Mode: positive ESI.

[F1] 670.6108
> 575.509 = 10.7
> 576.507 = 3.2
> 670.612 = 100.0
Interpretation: The ion is C42H81NNaO3+. This ion alone may not settle the call. Elutes at 704 s.

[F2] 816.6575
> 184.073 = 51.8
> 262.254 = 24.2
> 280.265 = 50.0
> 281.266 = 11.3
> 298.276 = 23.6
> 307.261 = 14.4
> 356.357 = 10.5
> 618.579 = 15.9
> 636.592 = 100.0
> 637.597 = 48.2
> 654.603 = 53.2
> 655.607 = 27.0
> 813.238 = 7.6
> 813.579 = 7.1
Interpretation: Losses from the precursor: C6H10O5 to 654.603, C6H12O6 to 636.592. Elutes at 679 s.

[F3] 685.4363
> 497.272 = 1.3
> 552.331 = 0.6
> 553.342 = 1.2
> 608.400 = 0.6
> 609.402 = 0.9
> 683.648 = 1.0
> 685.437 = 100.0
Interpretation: Best ion formula, uncertain: C42H63NaO4P+. Class: Organic phosphoric acids and derivatives. This ion alone may not settle the call. Estimated probability 0.82. Elutes at 705 s.
Peak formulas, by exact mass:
- 552.331 C32H50NaO4P+•
- 609.402 C36H59NaO4P+
- 685.437 C42H63NaO4P+ (precursor)

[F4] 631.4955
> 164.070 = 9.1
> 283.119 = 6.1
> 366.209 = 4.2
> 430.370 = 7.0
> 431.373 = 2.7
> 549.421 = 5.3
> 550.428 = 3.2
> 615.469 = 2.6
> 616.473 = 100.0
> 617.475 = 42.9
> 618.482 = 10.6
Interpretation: Best ion formula, uncertain: C37H68NaO6+. This scan alone may not settle the call. Elutes at 672 s.

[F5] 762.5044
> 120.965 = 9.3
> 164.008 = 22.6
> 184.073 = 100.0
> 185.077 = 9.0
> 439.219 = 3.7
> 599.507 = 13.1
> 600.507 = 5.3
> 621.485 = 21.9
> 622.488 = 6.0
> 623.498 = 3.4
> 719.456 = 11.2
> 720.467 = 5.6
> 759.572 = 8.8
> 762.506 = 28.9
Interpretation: Best ion formula, uncertain: C41H74NNaO8P+. Class: Glycerophospholipids. Estimated probability 0.64. Elutes at 659 s.
Peak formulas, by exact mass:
- 164.008 C2H8NNaO4P+
- 762.506 C41H74NNaO8P+ (precursor)

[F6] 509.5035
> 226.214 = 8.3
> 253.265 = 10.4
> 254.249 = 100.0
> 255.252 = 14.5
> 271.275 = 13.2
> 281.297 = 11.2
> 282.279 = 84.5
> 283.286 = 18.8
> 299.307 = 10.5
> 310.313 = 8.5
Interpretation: [M+H]+ of C32H64N2O2; a weak lead is N-[2-(tetradecanoylamino)ethyl]hexadecanamide, CCCCCCCCCCCCCCCC(=O)NCCNC(=O)CCCCCCCCCCCCC or something close to it. Class: Fatty Acyls. Estimated probability 0.50. Elutes at 669 s.
Structure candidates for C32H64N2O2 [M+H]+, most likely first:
- N-[2-(tetradecanoylamino)ethyl]hexadecanamide, CCCCCCCCCCCCCCCC(=O)NCCNC(=O)CCCCCCCCCCCCC (0.50)
- not listed (0.50)
Peak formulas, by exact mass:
- 254.249 C16H32NO+
- 271.275 C16H35N2O+
- 282.279 C18H36NO+
- 299.307 C18H39N2O+

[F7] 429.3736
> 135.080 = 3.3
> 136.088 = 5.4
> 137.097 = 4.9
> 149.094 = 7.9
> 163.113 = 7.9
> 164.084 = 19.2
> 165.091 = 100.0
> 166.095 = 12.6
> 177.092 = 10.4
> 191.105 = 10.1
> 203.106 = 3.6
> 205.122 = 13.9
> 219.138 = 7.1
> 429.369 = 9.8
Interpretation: Ion C29H49O2+, likely [M+H]+ of C29H48O2; structure open. Class: Prenol lipids. Estimated probability 0.73. Elutes at 660 s.
Structure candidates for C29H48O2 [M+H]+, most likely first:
- C=C(C)CCCC(C)CCCC(C)CCCC1(C)CCc2c(C)c(O)c(C)c(C)c2O1 (0.30)
- C=C(C)C(CCC(C)CCCC(C)C)CCC1(C)CCc2c(C)c(O)c(C)c(C)c2O1 (0.03)
- not listed (0.67)
Peak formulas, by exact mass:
- 164.084 C10H12O2+•
- 165.091 C10H13O2+
- 177.092 C11H13O2+
- 205.122 C13H17O2+
- 219.138 C14H19O2+
- 429.369 C29H49O2+ (precursor)

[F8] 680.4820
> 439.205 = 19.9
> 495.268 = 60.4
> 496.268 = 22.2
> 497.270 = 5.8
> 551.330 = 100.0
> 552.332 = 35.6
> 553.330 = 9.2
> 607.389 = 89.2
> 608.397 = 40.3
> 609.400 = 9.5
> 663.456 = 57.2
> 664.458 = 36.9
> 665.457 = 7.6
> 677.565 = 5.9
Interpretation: Likely Tris(2,4-di-tert-butylphenyl)phosphate, CC(C)(C)c1ccc(OP(=O)(Oc2ccc(C(C)(C)C)cc2C(C)(C)C)Oc2ccc(C(C)(C)C)cc2C(C)(C)C)c(C(C)(C)C)c1 (C42H63O4P, [M+NH4]+). Class: Organic phosphoric acids and derivatives. Estimated probability 0.83. Elutes at 706 s.
Structure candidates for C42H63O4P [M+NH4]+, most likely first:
- Tris(2,4-di-tert-butylphenyl)phosphate, CC(C)(C)c1ccc(OP(=O)(Oc2ccc(C(C)(C)C)cc2C(C)(C)C)Oc2ccc(C(C)(C)C)cc2C(C)(C)C)c(C(C)(C)C)c1 (0.83)
- not listed (0.17)
Peak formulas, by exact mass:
- 439.205 C26H32O4P+
- 495.268 C30H40O4P+
- 551.330 C34H48O4P+
- 607.389 C38H56O4P+
- 608.397 C38H57O4P+•
- 663.456 C42H64O4P+
- 664.458 C42H65O4P+•

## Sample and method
Source given for the study: food metagenome
Instrument: maXis
Study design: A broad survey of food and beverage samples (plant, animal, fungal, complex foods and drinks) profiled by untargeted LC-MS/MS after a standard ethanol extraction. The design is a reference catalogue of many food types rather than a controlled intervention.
Run details: method: C18 reverse phase UHPLC, ESI positive, Bruker maXis impact HD; food category: food_source_plant; extract: ethanol-water (19:1); setting: solid material, frozen; material: Mixed_seeds
Data set: GFOP - Food - Beverage - Data set 1
